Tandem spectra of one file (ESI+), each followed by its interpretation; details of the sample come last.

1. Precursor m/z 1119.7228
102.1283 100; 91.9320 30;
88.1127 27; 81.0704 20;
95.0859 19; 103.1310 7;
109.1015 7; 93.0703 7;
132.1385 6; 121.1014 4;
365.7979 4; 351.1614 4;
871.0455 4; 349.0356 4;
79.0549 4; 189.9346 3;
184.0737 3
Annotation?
Low-mass fragments fit 109.1015 C8H13+, 102.1283 C6H16N+, 95.0859 C7H11+, 88.1127 C5H14N+, 81.0704 C6H9+. RT = 917 s

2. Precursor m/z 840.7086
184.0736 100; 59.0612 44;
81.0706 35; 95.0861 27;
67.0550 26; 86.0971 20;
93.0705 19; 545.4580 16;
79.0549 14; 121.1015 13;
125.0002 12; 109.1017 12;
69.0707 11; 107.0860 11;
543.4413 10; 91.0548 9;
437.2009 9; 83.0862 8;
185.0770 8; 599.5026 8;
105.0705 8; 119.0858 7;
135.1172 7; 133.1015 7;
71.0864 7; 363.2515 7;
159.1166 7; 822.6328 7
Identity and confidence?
Low-mass fragments fit 95.0861 C7H11+, 86.0971 C5H12N+, 81.0706 C6H9+, 67.0550 C5H7+, 59.0612 C2H7N2+. RT = 917 s

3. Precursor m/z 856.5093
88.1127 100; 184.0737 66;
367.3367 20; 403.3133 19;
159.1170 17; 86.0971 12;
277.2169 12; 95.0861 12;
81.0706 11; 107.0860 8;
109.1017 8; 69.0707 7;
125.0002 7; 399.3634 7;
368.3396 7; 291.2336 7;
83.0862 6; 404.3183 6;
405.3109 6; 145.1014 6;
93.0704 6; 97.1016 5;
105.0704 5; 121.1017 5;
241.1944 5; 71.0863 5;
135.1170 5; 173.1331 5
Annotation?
Low-mass fragments fit 159.1170 C12H15+, 95.0861 C7H11+, 88.1127 C5H14N+, 86.0971 C5H12N+, 81.0706 C6H9+. RT = 918 s

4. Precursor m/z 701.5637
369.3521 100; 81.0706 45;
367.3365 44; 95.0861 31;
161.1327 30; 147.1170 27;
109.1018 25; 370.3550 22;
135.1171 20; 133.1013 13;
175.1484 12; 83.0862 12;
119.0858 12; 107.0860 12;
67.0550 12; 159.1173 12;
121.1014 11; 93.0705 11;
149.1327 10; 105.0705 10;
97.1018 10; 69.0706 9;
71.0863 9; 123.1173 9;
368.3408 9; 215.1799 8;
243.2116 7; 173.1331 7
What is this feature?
Low-mass fragments fit 161.1327 C12H17+, 147.1170 C11H15+, 109.1018 C8H13+, 95.0861 C7H11+, 81.0706 C6H9+. RT = 918 s

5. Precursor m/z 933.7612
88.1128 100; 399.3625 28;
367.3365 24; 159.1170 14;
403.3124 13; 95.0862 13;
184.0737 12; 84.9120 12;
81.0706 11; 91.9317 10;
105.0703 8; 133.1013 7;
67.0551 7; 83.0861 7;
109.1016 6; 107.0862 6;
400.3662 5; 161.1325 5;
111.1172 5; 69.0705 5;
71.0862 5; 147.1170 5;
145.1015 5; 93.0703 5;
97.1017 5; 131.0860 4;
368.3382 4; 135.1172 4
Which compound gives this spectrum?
Tentative composition C59H101N2O6+. Another ion of the same compound would help confirm this. RT = 918 s

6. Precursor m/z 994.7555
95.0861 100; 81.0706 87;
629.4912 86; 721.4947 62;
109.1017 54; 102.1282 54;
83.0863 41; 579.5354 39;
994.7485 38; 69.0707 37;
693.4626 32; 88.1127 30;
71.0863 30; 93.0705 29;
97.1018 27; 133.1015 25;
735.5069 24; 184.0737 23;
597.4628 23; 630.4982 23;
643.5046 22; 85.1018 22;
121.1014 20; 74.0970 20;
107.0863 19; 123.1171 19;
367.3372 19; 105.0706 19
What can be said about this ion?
Low-mass fragments fit 109.1017 C8H13+, 102.1282 C6H16N+, 95.0861 C7H11+, 83.0863 C6H11+, 81.0706 C6H9+. RT = 919 s

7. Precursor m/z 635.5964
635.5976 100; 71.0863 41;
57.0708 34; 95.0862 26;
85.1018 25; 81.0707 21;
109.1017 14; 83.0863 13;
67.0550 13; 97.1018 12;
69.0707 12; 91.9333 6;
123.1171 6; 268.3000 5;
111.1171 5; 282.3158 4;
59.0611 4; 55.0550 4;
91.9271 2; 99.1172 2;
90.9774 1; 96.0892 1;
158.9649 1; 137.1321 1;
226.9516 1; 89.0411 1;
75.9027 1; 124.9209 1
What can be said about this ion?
Fragment formulas: 95.0862 C7H11+, 71.0863 C5H11+, 57.0708 C4H9+. Tentative composition C41H79O4+. RT = 919 s

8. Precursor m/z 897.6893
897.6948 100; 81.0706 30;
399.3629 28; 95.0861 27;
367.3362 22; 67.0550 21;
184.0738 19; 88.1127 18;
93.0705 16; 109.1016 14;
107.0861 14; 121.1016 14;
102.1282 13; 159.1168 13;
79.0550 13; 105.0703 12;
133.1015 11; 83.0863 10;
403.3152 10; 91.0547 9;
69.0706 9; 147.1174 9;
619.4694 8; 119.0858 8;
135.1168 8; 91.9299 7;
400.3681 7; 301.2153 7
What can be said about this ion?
Low-mass fragments fit 95.0861 C7H11+, 93.0705 C7H9+, 88.1127 C5H14N+, 81.0706 C6H9+, 67.0550 C5H7+. RT = 919 s

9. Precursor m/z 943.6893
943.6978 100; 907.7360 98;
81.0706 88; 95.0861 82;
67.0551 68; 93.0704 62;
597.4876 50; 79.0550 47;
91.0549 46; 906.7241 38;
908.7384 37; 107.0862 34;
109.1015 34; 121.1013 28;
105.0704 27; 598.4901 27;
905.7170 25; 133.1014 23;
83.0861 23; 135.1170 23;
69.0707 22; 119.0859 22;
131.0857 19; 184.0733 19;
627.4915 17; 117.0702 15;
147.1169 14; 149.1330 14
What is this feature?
Low-mass fragments fit 95.0861 C7H11+, 93.0704 C7H9+, 81.0706 C6H9+, 79.0550 C6H7+, 67.0551 C5H7+. RT = 919 s

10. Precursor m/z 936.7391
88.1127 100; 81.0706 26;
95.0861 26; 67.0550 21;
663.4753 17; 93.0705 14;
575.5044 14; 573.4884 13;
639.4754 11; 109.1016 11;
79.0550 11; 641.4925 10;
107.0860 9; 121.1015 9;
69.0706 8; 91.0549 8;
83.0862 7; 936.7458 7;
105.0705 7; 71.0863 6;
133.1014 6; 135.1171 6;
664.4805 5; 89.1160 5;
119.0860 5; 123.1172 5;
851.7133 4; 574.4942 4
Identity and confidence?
Low-mass fragments fit 95.0861 C7H11+, 93.0705 C7H9+, 88.1127 C5H14N+, 81.0706 C6H9+, 67.0550 C5H7+. RT = 920 s

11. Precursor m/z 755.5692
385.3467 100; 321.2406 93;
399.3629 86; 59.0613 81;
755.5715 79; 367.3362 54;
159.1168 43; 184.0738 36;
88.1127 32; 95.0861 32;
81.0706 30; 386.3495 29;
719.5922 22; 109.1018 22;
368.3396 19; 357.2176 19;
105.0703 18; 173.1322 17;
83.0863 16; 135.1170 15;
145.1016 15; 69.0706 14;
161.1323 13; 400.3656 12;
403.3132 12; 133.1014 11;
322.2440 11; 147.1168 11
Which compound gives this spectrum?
Low-mass fragments fit 159.1168 C12H15+, 95.0861 C7H11+, 88.1127 C5H14N+, 81.0706 C6H9+, 59.0613 C2H7N2+. RT = 920 s

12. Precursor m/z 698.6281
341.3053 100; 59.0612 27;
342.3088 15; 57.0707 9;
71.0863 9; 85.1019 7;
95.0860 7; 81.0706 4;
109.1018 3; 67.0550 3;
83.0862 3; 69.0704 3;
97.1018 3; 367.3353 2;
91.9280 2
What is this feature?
Assigned ions: 341.3053 C21H41O3+, 57.0707 C4H9+. Tentative composition C42H84NO6+. RT = 920 s

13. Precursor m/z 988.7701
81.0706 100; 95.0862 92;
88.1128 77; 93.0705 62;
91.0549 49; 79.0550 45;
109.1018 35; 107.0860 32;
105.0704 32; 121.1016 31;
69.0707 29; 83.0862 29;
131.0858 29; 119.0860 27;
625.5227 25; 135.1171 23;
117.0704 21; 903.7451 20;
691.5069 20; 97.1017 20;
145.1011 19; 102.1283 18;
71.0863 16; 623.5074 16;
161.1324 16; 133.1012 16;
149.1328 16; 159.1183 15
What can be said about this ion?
Low-mass fragments fit 95.0862 C7H11+, 93.0705 C7H9+, 91.0549 C7H7+, 88.1128 C5H14N+, 81.0706 C6H9+. Often a marker: 91.0549 (benzyl or tropylium); isomers are possible. RT = 920 s

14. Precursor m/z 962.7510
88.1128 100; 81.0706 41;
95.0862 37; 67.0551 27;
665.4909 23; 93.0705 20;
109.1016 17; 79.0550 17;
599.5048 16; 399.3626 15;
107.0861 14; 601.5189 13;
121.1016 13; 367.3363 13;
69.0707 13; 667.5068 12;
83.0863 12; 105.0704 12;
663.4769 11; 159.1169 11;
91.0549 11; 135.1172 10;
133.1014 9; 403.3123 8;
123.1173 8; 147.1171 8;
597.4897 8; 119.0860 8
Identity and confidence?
Low-mass fragments fit 95.0862 C7H11+, 93.0705 C7H9+, 88.1128 C5H14N+, 81.0706 C6H9+, 67.0551 C5H7+. RT = 921 s

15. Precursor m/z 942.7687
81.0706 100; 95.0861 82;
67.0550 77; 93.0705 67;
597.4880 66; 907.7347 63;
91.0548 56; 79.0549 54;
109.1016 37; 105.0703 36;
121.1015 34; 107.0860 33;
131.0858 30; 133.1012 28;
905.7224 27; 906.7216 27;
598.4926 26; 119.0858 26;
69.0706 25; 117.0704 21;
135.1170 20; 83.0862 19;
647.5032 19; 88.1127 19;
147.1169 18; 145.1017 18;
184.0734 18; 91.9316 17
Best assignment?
Neutral losses: H2O + NH3 to 907.7347. Tentative composition C56H105NNaO8+. Another ion of the same compound would help confirm this. RT = 921 s

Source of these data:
Organism or sample type: Homo sapiens
Instrument: Q-Exactive
Preparation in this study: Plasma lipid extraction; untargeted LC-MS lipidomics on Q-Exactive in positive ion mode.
Material: plasma
Method: positive mode LC-MS, Q-Exactive
Clinical group: early-stage lung cancer
Project: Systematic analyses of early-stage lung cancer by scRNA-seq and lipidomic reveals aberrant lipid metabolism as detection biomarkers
